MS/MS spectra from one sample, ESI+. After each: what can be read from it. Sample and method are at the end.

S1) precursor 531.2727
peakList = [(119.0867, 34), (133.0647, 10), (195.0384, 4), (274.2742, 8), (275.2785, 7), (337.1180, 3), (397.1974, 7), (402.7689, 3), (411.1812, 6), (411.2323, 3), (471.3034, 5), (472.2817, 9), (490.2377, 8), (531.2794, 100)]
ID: Tentative composition C33H39O6+. Another ion of the same compound would help confirm this. Confidence 0.70. Retention time: 2.2 min.
Fragment ions: 119.0867 = C9H11+; 133.0647 = C9H9O+; 397.1974 = C31H25+; 411.1812 = C24H27O6+; 411.2323 = C29H31O2+; 490.2377 = C30H34O6+•; 531.2794 = C33H39O6+ precursor

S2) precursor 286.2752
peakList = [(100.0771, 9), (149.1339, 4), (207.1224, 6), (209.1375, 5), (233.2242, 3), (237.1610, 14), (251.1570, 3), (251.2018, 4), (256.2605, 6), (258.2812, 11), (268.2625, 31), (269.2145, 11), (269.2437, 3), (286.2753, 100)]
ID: C17H36NO2+; most likely C17H35NO2 as [M+H]+. No structure assigned. Confidence 0.76. Retention time: 2.1 min.
Fragment ions: 100.0771 = C5H10NO+; 149.1339 = C11H17+; 258.2812 = C16H36NO+ (CO lost); 268.2625 = C17H34NO+ (H2O lost); 286.2753 = C17H36NO2+ precursor

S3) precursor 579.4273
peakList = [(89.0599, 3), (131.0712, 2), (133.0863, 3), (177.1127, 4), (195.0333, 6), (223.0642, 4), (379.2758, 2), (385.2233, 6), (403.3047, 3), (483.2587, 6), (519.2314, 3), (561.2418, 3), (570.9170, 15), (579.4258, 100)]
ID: Low-mass fragments fit 131.0712 C6H11O3+, 89.0599 C4H9O2+. Possible markers: 89.0599 (polyethylene glycol unit). No confident formula. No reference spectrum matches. Retention time: 2.9 min.

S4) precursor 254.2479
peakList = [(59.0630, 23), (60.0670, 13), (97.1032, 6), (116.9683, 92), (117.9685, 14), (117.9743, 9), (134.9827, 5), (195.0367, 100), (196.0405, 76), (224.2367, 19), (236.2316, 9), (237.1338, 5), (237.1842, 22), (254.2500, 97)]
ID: Tentative composition C16H32NO+. Another ion of the same compound would help confirm this. Much of the strong signal is not assigned to this ion. Retention time: 1.4 min.

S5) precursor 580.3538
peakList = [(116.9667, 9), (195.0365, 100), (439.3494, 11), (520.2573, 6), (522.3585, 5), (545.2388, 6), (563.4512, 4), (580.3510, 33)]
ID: Ranked ion formulas (unconfirmed): C28H56NO7P2+ 0.78. The first would be C28H55NO7P2 as [M+H]+. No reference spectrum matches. Retention time: 3.2 min.

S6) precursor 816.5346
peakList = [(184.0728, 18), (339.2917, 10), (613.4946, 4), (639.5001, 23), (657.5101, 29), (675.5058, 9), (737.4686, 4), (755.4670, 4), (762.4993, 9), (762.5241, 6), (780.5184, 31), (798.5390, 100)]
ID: Tentative composition C43H79NO11P+. Confidence 0.60. Retention time: 3.3 min.
Fragment ions: 184.0728 = C5H15NO4P+; 339.2917 = C21H39O3+; 613.4946 = C36H70O5P+; 762.4993 = C39H73NO11P+ (C4H6 lost); 780.5184 = C43H75NO9P+ (2 H2O lost)
Ranked candidates for C43H78NO11P [M+H]+: CCCCCCCCC=CCCCCCCCC(=O)OC(COC(=O)CCCC=CCC1C(O)CC(O)C1C=CC(O)CCCCC)COP(=O)(O)OCCN: 17%; CCCCCCCCC=CCCCCCCCC(=O)OCC(COP(=O)(O)OCCN)OC(=O)CCCC=CCC1C(O)CC(O)C1C=CC(O)CCCCC: 10%; CCCCCCCCC=CCCCCCCC=COC(COC(=O)CCCC=CCC1C(O)CC(O)OC1C=CC(O)CCCCC)COP(=O)(O)OCCN: 5%; CCCCCCCCC=CCCCCCCC=COCC(COP(=O)(O)OCCN)OC(=O)CCCCC(=O)CC1C(O)CC(O)C1C=CC(O)CCCCC: 3%; other: 65%

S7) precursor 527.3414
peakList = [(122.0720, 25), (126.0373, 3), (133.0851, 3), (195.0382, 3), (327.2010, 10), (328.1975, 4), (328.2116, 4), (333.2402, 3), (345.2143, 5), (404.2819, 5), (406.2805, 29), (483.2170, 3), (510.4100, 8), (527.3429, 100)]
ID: C30H47N4O2S+; most likely C30H47N4O2S as [M]+. No structure assigned. This scan alone may not settle the call. Confidence 0.71. Retention time: 2.2 min.
Fragment ions: 122.0720 = C6H8N3+; 126.0373 = C6H8NS+; 327.2010 = C21H29NS+•; 328.1975 = C20H28N2S+•; 328.2116 = C21H30NS+; 333.2402 = C19H31N3O2+•; 404.2819 = C27H36N2O+•; 406.2805 = C24H40NO2S+; 527.3429 = C30H47N4O2S+ precursor
Ranked candidates for C30H47N4O2S [M]+: CCCCCC=CCC=CCCCCCCCC(=O)OCCc1sc[n+](Cc2cnc(C)nc2N)c1C (in silico): 8%; CCCCCC=CCC=CCCCCCCCC(=O)Nc1nc(C)ncc1C[n+]1csc(CCO)c1C (in silico): 4%; other: 88%

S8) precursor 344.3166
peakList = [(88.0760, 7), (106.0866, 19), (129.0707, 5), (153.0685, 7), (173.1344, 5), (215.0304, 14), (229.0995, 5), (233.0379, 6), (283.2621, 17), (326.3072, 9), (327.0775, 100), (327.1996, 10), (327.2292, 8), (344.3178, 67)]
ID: Composition C20H42NO3+; not identified further. Much of the strong signal is not assigned to this ion. Retention time: 2.2 min.

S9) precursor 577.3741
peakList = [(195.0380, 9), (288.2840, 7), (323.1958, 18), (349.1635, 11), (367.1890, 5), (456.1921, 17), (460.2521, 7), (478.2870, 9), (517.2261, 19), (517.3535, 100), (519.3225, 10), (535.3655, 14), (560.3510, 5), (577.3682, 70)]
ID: Precursor loses C2H2O to 535.3655, C2H4O2 to 517.3535. No confident formula. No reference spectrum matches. Retention time: 1.6 min.

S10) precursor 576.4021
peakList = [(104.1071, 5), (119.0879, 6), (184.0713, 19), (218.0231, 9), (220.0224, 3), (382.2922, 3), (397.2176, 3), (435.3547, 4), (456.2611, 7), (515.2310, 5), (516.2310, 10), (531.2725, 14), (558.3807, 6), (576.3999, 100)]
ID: Tentative composition C30H59NO7P+. Retention time: 3.0 min.

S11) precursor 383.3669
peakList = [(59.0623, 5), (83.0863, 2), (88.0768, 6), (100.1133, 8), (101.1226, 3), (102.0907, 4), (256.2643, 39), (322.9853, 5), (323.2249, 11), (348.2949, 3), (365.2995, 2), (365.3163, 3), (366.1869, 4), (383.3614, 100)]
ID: Low-mass fragments fit 100.1133 C6H14N+, 88.0768 C4H10NO+. No confident formula. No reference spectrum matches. Retention time: 3.1 min.

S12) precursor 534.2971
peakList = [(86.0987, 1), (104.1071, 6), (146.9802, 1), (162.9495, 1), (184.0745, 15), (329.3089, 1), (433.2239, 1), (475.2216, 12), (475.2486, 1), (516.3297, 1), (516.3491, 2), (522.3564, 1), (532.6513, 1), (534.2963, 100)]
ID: Tentatively the lipid LPC 16:0 (C24H50NO7P, [M+K]+). Another ion of the same compound would help confirm this. Confidence 0.66. Retention time: 1.7 min.
Fragment ions: 104.1071 = C5H14NO+; 475.2216 = C21H41KO7P+ (C3H9N lost); 534.2963 = C24H50KNO7P+ precursor

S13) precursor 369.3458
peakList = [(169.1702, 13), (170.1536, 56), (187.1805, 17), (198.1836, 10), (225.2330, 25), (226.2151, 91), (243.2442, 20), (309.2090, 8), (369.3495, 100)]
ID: C22H45N2O2+; most likely C22H44N2O2 as [M+H]+. No structure assigned. Confidence 0.97. Retention time: 2.5 min.
Fragment ions: 169.1702 = C10H21N2+; 170.1536 = C10H20NO+; 187.1805 = C10H23N2O+; 225.2330 = C14H29N2+; 243.2442 = C14H31N2O+; 369.3495 = C22H45N2O2+ precursor
Ranked candidates for C22H44N2O2 [M+H]+: CCCCCCCCCCCC(=O)NCCNC(=O)CCCCCCC (in silico): 20%; other: 80%

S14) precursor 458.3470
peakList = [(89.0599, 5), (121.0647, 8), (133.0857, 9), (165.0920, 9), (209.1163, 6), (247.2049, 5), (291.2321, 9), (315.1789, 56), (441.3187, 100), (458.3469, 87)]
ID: Low-mass fragments fit 89.0599 C4H9O2+. No confident formula. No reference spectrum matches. Retention time: 1.5 min.

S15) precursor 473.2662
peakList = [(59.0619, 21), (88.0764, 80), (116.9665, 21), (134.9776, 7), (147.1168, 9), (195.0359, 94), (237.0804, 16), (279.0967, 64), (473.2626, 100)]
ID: Low-mass fragments fit 147.1168 C11H15+, 88.0764 C4H10NO+. No confident formula. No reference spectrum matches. Retention time: 3.1 min.

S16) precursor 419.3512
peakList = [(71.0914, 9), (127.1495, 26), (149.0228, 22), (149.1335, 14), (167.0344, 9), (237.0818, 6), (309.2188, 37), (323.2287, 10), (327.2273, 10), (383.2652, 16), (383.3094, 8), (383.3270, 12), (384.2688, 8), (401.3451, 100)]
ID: Low-mass fragments fit 149.1335 C11H17+, 127.1495 C9H19+. No confident formula. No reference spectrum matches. Retention time: 3.2 min.

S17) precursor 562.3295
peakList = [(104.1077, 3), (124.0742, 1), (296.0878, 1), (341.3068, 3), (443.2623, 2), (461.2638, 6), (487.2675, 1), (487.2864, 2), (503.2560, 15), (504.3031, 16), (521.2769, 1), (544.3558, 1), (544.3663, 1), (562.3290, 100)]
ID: Precursor loses C3H9N to 503.2560. Low-mass fragments fit 104.1077 C5H14NO+. Possible markers: 104.1077 (choline). Ranked ion formulas (unconfirmed): C31H49NO6P+ 0.45. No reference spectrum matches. Retention time: 2.6 min.

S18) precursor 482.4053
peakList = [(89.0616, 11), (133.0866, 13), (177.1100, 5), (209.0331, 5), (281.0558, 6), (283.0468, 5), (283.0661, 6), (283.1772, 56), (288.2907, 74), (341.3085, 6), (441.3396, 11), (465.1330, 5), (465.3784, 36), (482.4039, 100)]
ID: Tentative composition C25H56NO7+. This spectrum alone may not be enough to confirm it. Confidence 0.62. Retention time: 2.2 min.
Fragment ions: 283.1772 = C12H27O7+; 288.2907 = C17H38NO2+; 465.3784 = C25H53O7+ (NH3 lost); 482.4039 = C25H56NO7+ precursor

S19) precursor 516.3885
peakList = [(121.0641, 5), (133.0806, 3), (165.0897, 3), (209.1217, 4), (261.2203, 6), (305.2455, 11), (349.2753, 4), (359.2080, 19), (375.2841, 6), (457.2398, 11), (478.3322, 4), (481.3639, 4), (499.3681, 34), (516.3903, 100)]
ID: Tentative composition C28H54NO7+. This spectrum alone may not be enough to confirm it. Retention time: 1.8 min.

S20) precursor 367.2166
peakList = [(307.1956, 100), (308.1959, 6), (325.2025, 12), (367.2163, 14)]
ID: Precursor loses C2H4O2 to 307.1956. Ranked ion formulas (unconfirmed): C23H28FN2O+ 0.11. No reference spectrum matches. Retention time: 2.1 min.

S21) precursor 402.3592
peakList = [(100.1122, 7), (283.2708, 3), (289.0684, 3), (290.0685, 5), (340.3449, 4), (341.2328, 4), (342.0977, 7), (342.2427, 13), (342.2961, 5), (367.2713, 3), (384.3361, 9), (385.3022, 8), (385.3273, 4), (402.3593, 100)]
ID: Low-mass fragments fit 100.1122 C6H14N+. No confident formula. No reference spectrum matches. Retention time: 3.0 min.

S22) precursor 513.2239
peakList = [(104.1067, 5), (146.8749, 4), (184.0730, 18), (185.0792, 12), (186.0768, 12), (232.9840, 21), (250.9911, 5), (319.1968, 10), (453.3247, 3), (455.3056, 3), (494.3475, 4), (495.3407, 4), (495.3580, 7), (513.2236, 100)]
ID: Low-mass fragments fit 104.1067 C5H14NO+. Possible markers: 104.1067 (choline). No confident formula. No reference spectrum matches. Retention time: 2.1 min.

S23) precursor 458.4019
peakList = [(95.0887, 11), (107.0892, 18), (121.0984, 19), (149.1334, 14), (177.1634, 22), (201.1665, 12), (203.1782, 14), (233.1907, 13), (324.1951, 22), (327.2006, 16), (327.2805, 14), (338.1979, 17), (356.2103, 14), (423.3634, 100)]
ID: Low-mass fragments fit 149.1334 C11H17+. Ranked ion formulas (unconfirmed): C30H52NO2+ 0.13. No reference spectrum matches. Retention time: 3.3 min.

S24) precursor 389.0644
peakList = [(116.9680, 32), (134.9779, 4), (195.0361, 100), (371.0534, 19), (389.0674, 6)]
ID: The ion at 195.0361 would be the monomer if this is a proton-bound dimer. Precursor loses H2O to 371.0534. No confident formula. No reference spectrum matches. Retention time: 2.2 min.

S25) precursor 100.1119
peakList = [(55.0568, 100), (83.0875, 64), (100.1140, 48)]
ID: Tentative composition C6H14N+. This scan alone may not settle the call. Retention time: 2.2 min.

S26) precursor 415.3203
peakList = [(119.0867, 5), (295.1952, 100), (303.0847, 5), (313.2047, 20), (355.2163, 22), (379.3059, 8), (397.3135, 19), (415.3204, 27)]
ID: Tentative composition C27H43O3+. Much of the strong signal is not assigned to this ion. Retention time: 2.2 min.

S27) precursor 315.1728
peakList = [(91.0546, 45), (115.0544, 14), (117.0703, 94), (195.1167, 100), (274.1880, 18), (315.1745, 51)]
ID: Tentative composition C23H23O+. This scan alone may not settle the call. Confidence 0.66. Retention time: 1.5 min.
Fragment ions: 91.0546 = C7H7+; 115.0544 = C9H7+; 117.0703 = C9H9+; 195.1167 = C15H15+; 315.1745 = C23H23O+ precursor

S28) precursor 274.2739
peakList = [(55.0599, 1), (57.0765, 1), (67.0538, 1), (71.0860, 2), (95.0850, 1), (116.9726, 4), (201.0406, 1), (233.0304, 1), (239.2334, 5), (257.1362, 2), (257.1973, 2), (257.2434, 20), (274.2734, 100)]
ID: Tentative composition C16H36NO2+. Retention time: 2.3 min.

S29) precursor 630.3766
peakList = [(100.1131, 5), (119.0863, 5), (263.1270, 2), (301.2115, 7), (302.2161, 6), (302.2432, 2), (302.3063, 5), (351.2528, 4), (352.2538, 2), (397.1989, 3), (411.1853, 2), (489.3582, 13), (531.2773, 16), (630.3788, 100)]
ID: Precursor loses C2H8NO4P to 489.3582. Low-mass fragments fit 119.0863 C9H11+, 100.1131 C6H14N+. No confident formula. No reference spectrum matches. Retention time: 2.2 min.

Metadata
Organism: Homo sapiens
Run details: material: cultured liver cells; strain: Huh-7; method: positive mode QTOF
Title: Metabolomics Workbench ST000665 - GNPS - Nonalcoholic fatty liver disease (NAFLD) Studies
